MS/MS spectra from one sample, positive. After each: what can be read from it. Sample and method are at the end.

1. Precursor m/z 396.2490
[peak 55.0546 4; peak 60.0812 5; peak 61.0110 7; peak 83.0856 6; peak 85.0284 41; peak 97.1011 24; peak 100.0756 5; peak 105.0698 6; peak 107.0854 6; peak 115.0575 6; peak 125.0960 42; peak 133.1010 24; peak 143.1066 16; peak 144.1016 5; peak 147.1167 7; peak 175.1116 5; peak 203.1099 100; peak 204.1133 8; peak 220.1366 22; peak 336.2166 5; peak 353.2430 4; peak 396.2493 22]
Low-mass fragments fit 147.1167 C11H15+, 144.1016 C7H14NO2+, 143.1066 C8H15O2+, 133.1010 C10H13+, 125.0960 C8H13O+, 107.0854 C8H11+, 105.0698 C8H9+, 97.1011 C7H13+, 85.0284 C4H5O2+, 83.0856 C6H11+. Possible markers: 85.0284 (the acylcarnitine marker). Observed at 178 s.

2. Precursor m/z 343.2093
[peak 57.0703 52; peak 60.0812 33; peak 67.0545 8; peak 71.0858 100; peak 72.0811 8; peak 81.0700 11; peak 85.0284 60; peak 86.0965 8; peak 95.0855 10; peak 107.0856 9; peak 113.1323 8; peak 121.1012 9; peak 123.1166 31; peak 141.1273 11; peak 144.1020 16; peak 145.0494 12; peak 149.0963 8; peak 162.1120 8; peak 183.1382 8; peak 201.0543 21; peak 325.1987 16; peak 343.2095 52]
Precursor loses H2O to 325.1987. Low-mass fragments fit 149.0963 C10H13O+, 144.1020 C7H14NO2+, 141.1273 C9H17O+, 123.1166 C9H15+, 121.1012 C9H13+, 113.1323 C8H17+, 107.0856 C8H11+, 95.0855 C7H11+, 86.0965 C5H12N+, 85.0284 C4H5O2+, 81.0700 C6H9+, 72.0811 C4H10N+, 71.0858 C5H11+, 67.0545 C5H7+, 60.0812 C3H10N+, 57.0703 C4H9+. Possible markers: 85.0284 (the acylcarnitine marker). Observed at 251 s.

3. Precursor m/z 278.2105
[peak 69.0701 5 (C5H9+); peak 80.0496 25 (C5H6N+); peak 81.0700 5 (C6H9+); peak 86.0964 58 (C5H12N+); peak 93.0699 4 (C7H9+); peak 95.0853 4 (C7H11+); peak 97.0644 2; peak 105.0698 2; peak 107.0854 3 (C8H11+); peak 109.1010 3 (C8H13+); peak 112.0757 6 (C6H10NO+); peak 119.0855 2 (C9H11+); peak 121.1008 3 (C9H13+); peak 133.1009 2; peak 135.1167 3 (C10H15+); peak 149.0600 4 (C9H9O2+); peak 159.1162 2; peak 168.1379 5 (C10H18NO+); peak 193.0853 4; peak 242.1461 2; peak 261.1483 2; peak 278.2108 100 (C17H28NO2+ (precursor))]
Best ion formula, uncertain: C17H28NO2+. Observed at 227 s.

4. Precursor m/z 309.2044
[peak 69.0700 12 (C5H9+); peak 79.0543 8 (C6H7+); peak 81.0700 12 (C6H9+); peak 84.9597 8; peak 85.0283 100 (C4H5O2+); peak 91.0546 9 (C7H7+); peak 93.0700 15 (C7H9+); peak 95.0854 34 (C7H11+); peak 107.0488 8 (C7H7O+); peak 107.0857 34 (C8H11+); peak 109.1011 17 (C8H13+); peak 111.1168 8 (C8H15+); peak 121.1009 39 (C9H13+); peak 123.1170 15 (C9H15+); peak 133.1008 9 (C10H13+); peak 135.1165 9 (C10H15+); peak 144.0232 8; peak 147.1167 12 (C11H15+); peak 255.1736 9 (C18H23O+ loss of 3 H2O); peak 273.1842 15 (C18H25O2+ loss of 2 H2O); peak 291.1934 9; peak 309.2024 13 (C18H29O4+ (precursor))]
Best ion formula, uncertain: C18H29O4+. A better scan would help confirm this. Observed at 285 s.

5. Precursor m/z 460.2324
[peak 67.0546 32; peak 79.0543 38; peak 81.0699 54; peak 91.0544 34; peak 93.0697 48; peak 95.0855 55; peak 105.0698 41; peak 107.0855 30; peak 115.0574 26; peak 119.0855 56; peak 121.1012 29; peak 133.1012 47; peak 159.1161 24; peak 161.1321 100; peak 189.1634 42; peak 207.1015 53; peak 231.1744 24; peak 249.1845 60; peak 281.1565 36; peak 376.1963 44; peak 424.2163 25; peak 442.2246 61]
Low-mass fragments fit 161.1321 C12H17+, 159.1161 C12H15+, 133.1012 C10H13+, 121.1012 C9H13+, 119.0855 C9H11+, 107.0855 C8H11+, 105.0698 C8H9+, 95.0855 C7H11+, 93.0697 C7H9+, 91.0544 C7H7+, 81.0699 C6H9+, 79.0543 C6H7+, 67.0546 C5H7+. Possible markers: 91.0544 (benzyl or tropylium). Observed at 263 s.

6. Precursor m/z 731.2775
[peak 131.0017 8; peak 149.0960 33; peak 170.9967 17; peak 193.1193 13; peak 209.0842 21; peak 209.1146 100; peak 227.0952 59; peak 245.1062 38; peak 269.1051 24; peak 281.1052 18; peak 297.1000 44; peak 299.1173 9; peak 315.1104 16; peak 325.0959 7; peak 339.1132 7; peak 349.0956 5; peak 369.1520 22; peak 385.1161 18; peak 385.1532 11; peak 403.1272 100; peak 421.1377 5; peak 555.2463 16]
Precursor loses C6H8O6 to 555.2463. Low-mass fragments fit 149.0960 C10H13O+. Observed at 194 s.

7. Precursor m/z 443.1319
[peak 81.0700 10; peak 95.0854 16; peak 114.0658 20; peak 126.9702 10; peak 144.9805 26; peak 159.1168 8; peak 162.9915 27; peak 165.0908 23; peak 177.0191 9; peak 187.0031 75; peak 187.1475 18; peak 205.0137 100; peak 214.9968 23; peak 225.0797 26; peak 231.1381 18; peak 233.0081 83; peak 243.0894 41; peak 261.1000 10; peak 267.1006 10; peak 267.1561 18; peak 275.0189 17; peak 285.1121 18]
Low-mass fragments fit 159.1168 C12H15+, 114.0658 C4H8N3O+, 95.0854 C7H11+, 81.0700 C6H9+. Observed at 235 s.

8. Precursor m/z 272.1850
[peak 57.0703 6 (C4H9+); peak 69.0701 6 (C5H9+); peak 81.0700 7 (C6H9+); peak 83.0855 4 (C6H11+); peak 85.0282 14 (C4H5O2+); peak 93.0695 7 (C7H9+); peak 93.9797 4; peak 95.0853 6 (C7H11+); peak 107.0858 6 (C8H11+); peak 109.1011 8 (C8H13+); peak 119.0859 6 (C9H11+); peak 123.1166 5 (C9H15+); peak 125.0957 7 (C8H13O+); peak 130.0496 7; peak 133.1012 6 (C10H13+); peak 137.0967 4 (C9H13O+); peak 149.1328 5 (C11H17+); peak 151.1492 5; peak 167.1430 5 (C11H19O+); peak 195.1378 100 (C12H19O2+ loss of C2H7NO2); peak 211.1075 24; peak 255.1587 39 (C14H23O4+ loss of NH3)]
Ion formula C14H26NO4+; adduct and structure open. A better scan would help confirm this. Observed at 284 s.

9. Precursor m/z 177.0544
[peak 61.0401 3; peak 79.0543 2 (C6H7+ loss of C4H2O3); peak 90.9478 2; peak 91.0540 2 (C7H7+ loss of C3H2O3); peak 93.0698 2 (C7H9+ loss of C3O3); peak 103.0389 2; peak 103.0540 2 (C8H7+ loss of C2H2O3); peak 105.0700 2 (C8H9+ loss of C2O3); peak 114.0914 2; peak 116.9970 2; peak 117.0698 4; peak 118.0410 3 (C8H6O+•); peak 121.0647 17 (C8H9O+ loss of C2O2); peak 130.0651 18; peak 131.0488 2 (C9H7O+ loss of CH2O2); peak 131.0689 4; peak 131.0853 4; peak 133.0647 18 (C9H9O+ loss of CO2); peak 135.0076 5; peak 145.0286 3 (C9H5O2+ loss of CH4O); peak 149.0598 4 (C9H9O2+ loss of CO); peak 177.0545 100 (C10H9O3+ (precursor))]
Ion C10H9O3+, likely [M+H]+ of C10H8O3; structure open. Observed at 173 s.

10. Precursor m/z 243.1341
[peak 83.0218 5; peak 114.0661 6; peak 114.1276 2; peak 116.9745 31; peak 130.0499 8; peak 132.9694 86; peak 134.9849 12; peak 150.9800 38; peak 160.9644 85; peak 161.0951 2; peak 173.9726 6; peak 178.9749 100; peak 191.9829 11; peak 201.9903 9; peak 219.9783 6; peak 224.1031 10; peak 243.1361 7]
Low-mass fragments fit 130.0499 C5H8NO3+. Observed at 360 s.

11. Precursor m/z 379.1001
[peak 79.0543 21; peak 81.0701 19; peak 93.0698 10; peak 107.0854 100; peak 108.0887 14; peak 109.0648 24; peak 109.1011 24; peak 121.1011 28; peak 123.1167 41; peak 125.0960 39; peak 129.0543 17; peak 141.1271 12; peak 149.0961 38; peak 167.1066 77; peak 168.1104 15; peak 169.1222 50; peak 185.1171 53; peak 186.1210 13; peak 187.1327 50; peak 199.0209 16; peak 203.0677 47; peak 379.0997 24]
Precursor loses C6H8O6 to 203.0677. Low-mass fragments fit 169.1222 C10H17O2+, 149.0961 C10H13O+, 141.1271 C9H17O+, 129.0543 C6H9O3+, 125.0960 C8H13O+, 123.1167 C9H15+, 121.1011 C9H13+, 109.1011 C8H13+, 109.0648 C7H9O+, 107.0854 C8H11+, 93.0698 C7H9+, 81.0701 C6H9+, 79.0543 C6H7+. Tentative formulas, best first: C16H20NaO9+ 0.22; C12H20N4O8P+ 0.17. Observed at 202 s.

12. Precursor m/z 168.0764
[peak 59.0608 25 (C2H7N2+); peak 68.0497 8 (C4H6N+); peak 83.0604 9 (C4H7N2+ loss of C3H3NO2); peak 85.0760 10 (C4H9N2+ loss of C3HNO2); peak 86.0601 40 (C4H8NO+ loss of C3H2N2O); peak 97.0760 13 (C5H9N2+ loss of C2HNO2); peak 109.0760 100 (C6H9N2+ loss of CHNO2); peak 110.0600 20 (C6H8NO+ loss of CH2N2O); peak 124.0869 24 (C6H10N3+ loss of CO2); peak 125.0707 10 (C6H9N2O+ loss of HNCO); peak 125.0818 46; peak 125.0902 12; peak 125.1069 8; peak 126.0658 22 (C5H8N3O+ loss of C2H2O); peak 126.0770 29; peak 126.0855 13; peak 126.1023 23; peak 127.0868 29; peak 150.0658 13 (C7H8N3O+ loss of H2O); peak 150.1022 14; peak 151.0865 14; peak 168.0753 13 (C7H10N3O2+ (precursor))]
Ion C7H10N3O2+, likely [M+H]+ of C7H9N3O2; structure open. Observed at 707 s.

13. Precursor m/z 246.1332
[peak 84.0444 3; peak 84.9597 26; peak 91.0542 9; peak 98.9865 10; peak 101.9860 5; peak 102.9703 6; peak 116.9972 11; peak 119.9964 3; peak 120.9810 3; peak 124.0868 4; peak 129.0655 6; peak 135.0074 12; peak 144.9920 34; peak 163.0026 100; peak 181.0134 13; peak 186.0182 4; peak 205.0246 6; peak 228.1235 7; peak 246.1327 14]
Best ion formula, uncertain: C11H20NO5+. This spectrum alone may not be enough to confirm it. Some main peaks are unassigned, so the spectrum may be mixed. Observed at 313 s.

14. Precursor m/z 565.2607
[peak 61.0399 4; peak 76.0397 6; peak 89.0592 4; peak 114.0660 9; peak 133.0852 5 (C6H13O3+); peak 149.1328 6 (C11H17+); peak 181.0081 5; peak 199.0217 8 (C6H8NaO6+); peak 270.1693 9; peak 281.1352 27 (C13H22NaO5+); peak 289.7928 5; peak 307.1636 34; peak 348.1497 5; peak 389.0686 5; peak 389.2304 100 (C21H34NaO5+); peak 390.2343 7; peak 431.7745 5; peak 565.2611 95 (C27H42NaO11+ (precursor))]
Best ion formula, uncertain: C27H42NaO11+. Observed at 228 s.
Possible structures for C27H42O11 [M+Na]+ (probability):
- CC12CCC(O)CC1CCC1C2C(O)CC2(C)C1CCC2(O)C(=O)COC1OC(C(=O)O)C(O)C(O)C1O 12%
- something else 88%

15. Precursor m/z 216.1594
[peak 61.0400 16; peak 69.0701 17 (C5H9+); peak 72.0809 74 (C4H10N+); peak 81.0337 13 (C5H5O+); peak 98.9865 7; peak 105.0697 6 (C8H9+); peak 107.0852 7 (C8H11+); peak 128.1432 100 (C8H18N+ loss of C3H4O3); peak 131.9855 7; peak 135.0075 13; peak 135.0800 6 (C9H11O+ loss of C2H11NO2); peak 142.0859 8 (C7H12NO2+ loss of C4H10O); peak 149.9958 12; peak 152.9735 28; peak 170.1539 13 (C10H20NO+ loss of CH2O2); peak 170.9843 20; peak 171.1164 12; peak 174.1022 19; peak 174.1481 7 (C9H20NO2+ loss of C2H2O); peak 181.1009 6; peak 189.1274 16; peak 199.1120 13]
Ion C11H22NO3+, likely [M+H]+ of C11H21NO3; structure open. Likely class: Carboxylic acids and derivatives. Observed at 261 s.

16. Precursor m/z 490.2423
[peak 61.0401 24; peak 81.0701 10 (C6H9+); peak 95.0855 22 (C7H11+); peak 114.0663 14; peak 119.0854 14 (C9H11+); peak 133.1008 10 (C10H13+); peak 147.1167 9 (C11H15+); peak 159.1168 27 (C12H15+); peak 173.1323 12 (C13H17+); peak 175.1112 9 (C12H15O+); peak 197.0804 30 (C10H13O4+); peak 199.1476 9 (C15H19+); peak 201.1275 20 (C14H17O+); peak 219.1386 45 (C14H19O2+); peak 233.1533 100 (C15H21O2+); peak 255.1601 9; peak 261.1474 12 (C16H21O3+); peak 279.1591 12 (C16H23O4+); peak 321.1815 9; peak 349.1788 9 (C23H25O3+); peak 367.1898 14 (C23H27O4+); peak 473.2172 14 (C26H33O8+ loss of NH3)]
Best ion formula, uncertain: C26H36NO8+. Observed at 201 s.
Possible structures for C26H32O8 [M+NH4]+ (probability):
- Obacunoic acid, CC(C)(O)C1CC(=O)C2(C)C(CCC3(C)C(c4ccoc4)OC(=O)C4OC432)C1(C)C=CC(=O)O 21%
- something else 79%

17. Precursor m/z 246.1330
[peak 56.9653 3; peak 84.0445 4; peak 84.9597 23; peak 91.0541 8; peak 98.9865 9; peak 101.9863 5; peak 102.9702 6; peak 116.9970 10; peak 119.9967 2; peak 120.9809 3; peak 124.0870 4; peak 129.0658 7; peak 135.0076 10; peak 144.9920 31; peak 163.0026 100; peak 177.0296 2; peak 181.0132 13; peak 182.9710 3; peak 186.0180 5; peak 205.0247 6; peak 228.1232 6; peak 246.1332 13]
Best ion formula, uncertain: C11H20NO5+. This spectrum alone may not be enough to confirm it. Some main peaks are unassigned, so the spectrum may be mixed. Observed at 347 s.

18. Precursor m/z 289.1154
[peak 79.0543 18 (C6H7+); peak 81.0700 15 (C6H9+); peak 93.0698 63 (C7H9+); peak 95.0855 35 (C7H11+); peak 105.0699 17 (C8H9+); peak 119.0854 23 (C9H11+); peak 121.1011 64 (C9H13+); peak 122.0269 32; peak 131.0852 19 (C10H11+); peak 147.1167 18 (C11H15+); peak 149.0960 100 (C10H13O+); peak 150.0993 22; peak 153.0731 51; peak 171.1165 29; peak 181.0680 61; peak 189.1273 25; peak 199.0786 40; peak 217.1223 46; peak 235.1327 28; peak 253.1431 16; peak 270.1152 17; peak 289.1155 22 (C13H18N2NaO4+ (precursor))]
Ion C13H18N2NaO4+, likely [M+Na]+ of C13H18N2O4; structure open. A better scan would help confirm this. Observed at 180 s.

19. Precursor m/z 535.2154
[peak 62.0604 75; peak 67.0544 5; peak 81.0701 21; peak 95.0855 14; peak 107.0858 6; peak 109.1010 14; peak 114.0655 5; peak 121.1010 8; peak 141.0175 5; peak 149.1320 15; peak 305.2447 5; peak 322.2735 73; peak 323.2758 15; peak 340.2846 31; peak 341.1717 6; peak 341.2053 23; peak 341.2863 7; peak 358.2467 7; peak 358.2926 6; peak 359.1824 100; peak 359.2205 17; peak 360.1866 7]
Ion C25H36NaO11+, likely [M+Na]+ of C25H36O11; structure open. Some main peaks are unassigned, so the spectrum may be mixed. Observed at 261 s.

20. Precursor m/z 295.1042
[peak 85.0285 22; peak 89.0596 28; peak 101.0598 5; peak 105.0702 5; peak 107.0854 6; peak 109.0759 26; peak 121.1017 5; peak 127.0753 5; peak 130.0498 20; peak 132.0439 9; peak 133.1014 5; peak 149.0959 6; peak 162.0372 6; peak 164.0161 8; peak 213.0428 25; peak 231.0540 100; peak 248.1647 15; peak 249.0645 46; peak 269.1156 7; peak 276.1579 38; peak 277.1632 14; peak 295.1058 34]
Low-mass fragments fit 149.0959 C10H13O+, 133.1014 C10H13+, 130.0498 C5H8NO3+, 127.0753 C7H11O2+, 121.1017 C9H13+, 109.0759 C6H9N2+, 107.0854 C8H11+, 105.0702 C8H9+, 89.0596 C4H9O2+, 85.0285 C4H5O2+. Possible markers: 89.0596 (polyethylene glycol unit). Observed at 158 s.

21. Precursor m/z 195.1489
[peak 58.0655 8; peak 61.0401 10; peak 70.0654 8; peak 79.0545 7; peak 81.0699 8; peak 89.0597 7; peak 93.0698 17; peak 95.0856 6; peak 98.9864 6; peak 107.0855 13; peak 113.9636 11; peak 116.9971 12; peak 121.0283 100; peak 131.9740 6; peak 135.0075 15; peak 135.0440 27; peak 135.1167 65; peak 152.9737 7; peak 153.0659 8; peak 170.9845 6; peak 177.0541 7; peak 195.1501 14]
Ion formula C11H19N2O+; adduct and structure open. Observed at 250 s.

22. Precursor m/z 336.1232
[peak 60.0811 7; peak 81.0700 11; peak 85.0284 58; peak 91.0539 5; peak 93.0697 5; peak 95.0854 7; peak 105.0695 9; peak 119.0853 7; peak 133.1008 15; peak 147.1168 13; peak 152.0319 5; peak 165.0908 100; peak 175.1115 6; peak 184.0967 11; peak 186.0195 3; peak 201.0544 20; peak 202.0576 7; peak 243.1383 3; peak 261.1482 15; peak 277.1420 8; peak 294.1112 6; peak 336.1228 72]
Low-mass fragments fit 133.1008 C10H13+, 119.0853 C9H11+, 105.0695 C8H9+, 95.0854 C7H11+, 93.0697 C7H9+, 85.0284 C4H5O2+, 81.0700 C6H9+, 60.0811 C3H10N+. Possible markers: 85.0284 (the acylcarnitine marker). Tentative formulas, best first: C20H18NO4+ 0.36; C15H23NNaO4S+ 0.09. Observed at 235 s.

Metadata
Sample origin: Homo sapiens
MS platform: Q Exactive
Sample: material: urine; method: C18 RP-UHPLC, positive mode, Q Exactive; clinical group: type 1 diabetes, overweight
Study: IIN - Seed Urine Data
Accession: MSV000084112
